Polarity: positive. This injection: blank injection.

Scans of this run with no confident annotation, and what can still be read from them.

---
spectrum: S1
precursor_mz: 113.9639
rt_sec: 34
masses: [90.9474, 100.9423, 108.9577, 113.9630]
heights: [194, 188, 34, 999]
Probably not a sample metabolite as such: iron adduct ion, FeC2H4NO+. (p = 0.96)

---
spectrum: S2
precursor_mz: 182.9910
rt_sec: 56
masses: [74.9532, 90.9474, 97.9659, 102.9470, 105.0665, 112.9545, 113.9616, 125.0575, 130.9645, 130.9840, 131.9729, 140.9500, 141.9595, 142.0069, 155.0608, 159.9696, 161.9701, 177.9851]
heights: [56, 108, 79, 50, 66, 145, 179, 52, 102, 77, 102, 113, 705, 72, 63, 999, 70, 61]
Reads as inorganic or metal-containing ion. (p = 0.65)

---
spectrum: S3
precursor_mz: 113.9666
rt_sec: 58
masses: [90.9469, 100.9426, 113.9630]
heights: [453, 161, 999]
Reads as inorganic or metal-containing ion. (p = 0.80)

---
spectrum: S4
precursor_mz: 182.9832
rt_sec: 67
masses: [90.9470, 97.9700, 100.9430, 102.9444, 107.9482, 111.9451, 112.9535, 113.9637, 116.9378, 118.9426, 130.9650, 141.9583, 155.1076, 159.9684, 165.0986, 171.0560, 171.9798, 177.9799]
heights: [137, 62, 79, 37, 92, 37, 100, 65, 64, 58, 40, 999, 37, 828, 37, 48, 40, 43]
Reads as inorganic or metal-containing ion. (p = 0.80)

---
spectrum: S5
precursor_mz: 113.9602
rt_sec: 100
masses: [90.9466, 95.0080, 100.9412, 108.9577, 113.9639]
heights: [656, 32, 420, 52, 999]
Reads as inorganic or metal-containing ion. This scan alone may not settle the call. (p = 0.77)

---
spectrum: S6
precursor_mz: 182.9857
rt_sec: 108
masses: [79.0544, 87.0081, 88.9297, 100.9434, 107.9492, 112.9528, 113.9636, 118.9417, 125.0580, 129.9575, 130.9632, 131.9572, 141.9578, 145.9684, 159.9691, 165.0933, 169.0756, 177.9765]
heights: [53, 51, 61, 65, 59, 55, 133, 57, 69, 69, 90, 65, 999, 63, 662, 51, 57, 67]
Reads as inorganic or metal-containing ion. (p = 0.80)

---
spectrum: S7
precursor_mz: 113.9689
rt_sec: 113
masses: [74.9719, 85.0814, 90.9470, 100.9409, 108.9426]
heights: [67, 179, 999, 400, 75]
Reads as inorganic or metal-containing ion. (p = 0.65)

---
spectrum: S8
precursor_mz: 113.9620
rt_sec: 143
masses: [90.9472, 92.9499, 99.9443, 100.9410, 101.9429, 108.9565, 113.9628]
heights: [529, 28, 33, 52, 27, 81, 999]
Reads as inorganic or metal-containing ion. (p = 0.80)

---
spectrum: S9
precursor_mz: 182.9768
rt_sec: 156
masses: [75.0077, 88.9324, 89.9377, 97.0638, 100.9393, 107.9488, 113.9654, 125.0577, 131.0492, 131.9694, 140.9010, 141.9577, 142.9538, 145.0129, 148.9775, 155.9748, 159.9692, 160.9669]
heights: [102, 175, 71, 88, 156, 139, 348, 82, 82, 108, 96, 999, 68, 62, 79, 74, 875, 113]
Reads as inorganic or metal-containing ion. (p = 0.65)

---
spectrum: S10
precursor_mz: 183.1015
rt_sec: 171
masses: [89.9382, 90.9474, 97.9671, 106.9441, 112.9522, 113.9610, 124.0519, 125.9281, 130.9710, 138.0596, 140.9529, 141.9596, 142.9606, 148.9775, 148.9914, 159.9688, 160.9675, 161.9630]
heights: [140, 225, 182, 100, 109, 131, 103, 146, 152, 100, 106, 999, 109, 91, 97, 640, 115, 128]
Tentative composition C10H15O3+. Some main peaks are unassigned, so the spectrum may be mixed.

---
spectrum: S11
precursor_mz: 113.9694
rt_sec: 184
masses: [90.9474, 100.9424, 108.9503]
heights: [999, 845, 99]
Reads as inorganic or metal-containing ion. (p = 0.80)

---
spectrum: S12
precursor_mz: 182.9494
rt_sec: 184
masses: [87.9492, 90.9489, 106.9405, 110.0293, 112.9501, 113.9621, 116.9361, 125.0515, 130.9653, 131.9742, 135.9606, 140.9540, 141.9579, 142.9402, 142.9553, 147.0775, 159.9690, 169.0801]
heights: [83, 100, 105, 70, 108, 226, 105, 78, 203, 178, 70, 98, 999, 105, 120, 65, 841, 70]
Reads as inorganic or metal-containing ion. (p = 0.65)

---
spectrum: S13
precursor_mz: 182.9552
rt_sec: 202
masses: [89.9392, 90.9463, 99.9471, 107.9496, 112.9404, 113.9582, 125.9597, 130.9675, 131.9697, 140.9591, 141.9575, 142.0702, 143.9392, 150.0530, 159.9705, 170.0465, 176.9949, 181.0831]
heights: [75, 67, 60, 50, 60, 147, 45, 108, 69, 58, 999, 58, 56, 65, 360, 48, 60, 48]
Reads as inorganic or metal-containing ion. (p = 0.65)

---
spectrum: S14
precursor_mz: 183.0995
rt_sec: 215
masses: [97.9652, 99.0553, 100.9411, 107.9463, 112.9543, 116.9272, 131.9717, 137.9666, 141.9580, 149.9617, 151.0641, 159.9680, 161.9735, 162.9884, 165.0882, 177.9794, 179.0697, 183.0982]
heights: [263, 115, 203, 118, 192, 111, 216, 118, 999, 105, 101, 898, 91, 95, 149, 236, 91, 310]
Precursor loses H2O to 165.0882.

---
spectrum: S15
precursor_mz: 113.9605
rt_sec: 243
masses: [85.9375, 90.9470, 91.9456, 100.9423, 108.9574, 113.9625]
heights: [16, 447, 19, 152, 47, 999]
Reads as inorganic or metal-containing ion. (p = 0.80)
